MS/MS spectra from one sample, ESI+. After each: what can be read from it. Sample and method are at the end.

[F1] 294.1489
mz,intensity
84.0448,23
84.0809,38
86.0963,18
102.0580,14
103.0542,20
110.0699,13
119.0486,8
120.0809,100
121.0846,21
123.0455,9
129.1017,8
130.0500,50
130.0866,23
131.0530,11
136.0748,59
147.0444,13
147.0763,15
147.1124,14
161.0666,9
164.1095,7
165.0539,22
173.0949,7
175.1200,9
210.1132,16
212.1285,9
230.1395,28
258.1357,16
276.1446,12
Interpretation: By mass alone: 147.0763 C5H11N2O3+, 130.0866 C6H12NO2+, 130.0500 C5H8NO3+, 120.0809 C8H10N+, 103.0542 C8H7+, 86.0963 C5H12N+, 84.0809 C5H10N+, 84.0448 C4H6NO+. Retention time: 0.4 min.

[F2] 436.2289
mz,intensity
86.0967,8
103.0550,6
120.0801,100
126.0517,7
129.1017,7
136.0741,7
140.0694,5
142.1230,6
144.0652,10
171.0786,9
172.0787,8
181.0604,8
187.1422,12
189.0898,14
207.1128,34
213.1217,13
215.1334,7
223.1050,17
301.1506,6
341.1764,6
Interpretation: By mass alone: 144.0652 C6H10NO3+, 142.1230 C8H16NO+, 120.0801 C8H10N+, 86.0967 C5H12N+. Retention time: 1.2 min.

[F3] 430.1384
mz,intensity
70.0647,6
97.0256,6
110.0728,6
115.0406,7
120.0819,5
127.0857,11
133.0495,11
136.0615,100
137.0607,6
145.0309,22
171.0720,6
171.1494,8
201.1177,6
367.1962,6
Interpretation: By mass alone: 171.1494 C9H19N2O+, 136.0615 C5H6N5+, 133.0495 C5H9O4+, 70.0647 C4H8N+. Retention time: 1.3 min.

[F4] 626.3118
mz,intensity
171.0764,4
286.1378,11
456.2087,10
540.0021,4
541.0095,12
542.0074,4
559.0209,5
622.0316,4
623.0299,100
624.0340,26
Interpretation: Peaks explained: 456.2087 C19H30N5O8+, 171.0764 C7H11N2O3+. Ion formula probably C27H44N7O10+. Much of the strong signal is not assigned to this ion. Retention time: 2.3 min.

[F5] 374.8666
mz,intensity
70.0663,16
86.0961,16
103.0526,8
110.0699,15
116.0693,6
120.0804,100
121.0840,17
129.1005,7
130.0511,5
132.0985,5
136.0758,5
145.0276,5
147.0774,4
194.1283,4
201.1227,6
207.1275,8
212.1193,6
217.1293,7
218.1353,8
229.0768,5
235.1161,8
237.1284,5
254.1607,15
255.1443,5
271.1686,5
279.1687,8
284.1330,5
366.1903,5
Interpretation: By mass alone: 136.0758 C8H10NO+, 120.0804 C8H10N+, 86.0961 C5H12N+. Retention time: 3.2 min.

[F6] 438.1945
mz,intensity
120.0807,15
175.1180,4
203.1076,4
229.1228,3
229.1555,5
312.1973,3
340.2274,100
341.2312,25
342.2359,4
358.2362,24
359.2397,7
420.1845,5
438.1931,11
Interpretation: Losses from the precursor: SO3 to 358.2362. Fragments: 420.1845 C22H30NO5S+, 358.2362 C22H32NO3+, 340.2274 C22H30NO2+, 120.0807 C8H10N+. Ion formula probably C22H32NO6S+. Retention time: 3.3 min.

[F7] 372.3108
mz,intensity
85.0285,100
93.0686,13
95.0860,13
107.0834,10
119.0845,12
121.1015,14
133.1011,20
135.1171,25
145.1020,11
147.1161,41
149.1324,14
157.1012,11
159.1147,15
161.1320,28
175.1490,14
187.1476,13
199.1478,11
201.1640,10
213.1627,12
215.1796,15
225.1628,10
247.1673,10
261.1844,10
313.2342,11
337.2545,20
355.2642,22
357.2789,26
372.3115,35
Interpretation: Ion formula probably C21H42NO4+. Retention time: 6.0 min.

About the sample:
Organism or sample type: Acinonyx jubatus
Instrument: maXis
Method: C18 UHPLC, maXis Q-TOF, positive mode
Extract: 50% methanol
Treatment: beef-only diet
Material: feces
Study: SEED - Cheetah diet / livers necrosis study - Ion Identity Networking
Keywords: cheetah, liver, diet, food, fecal
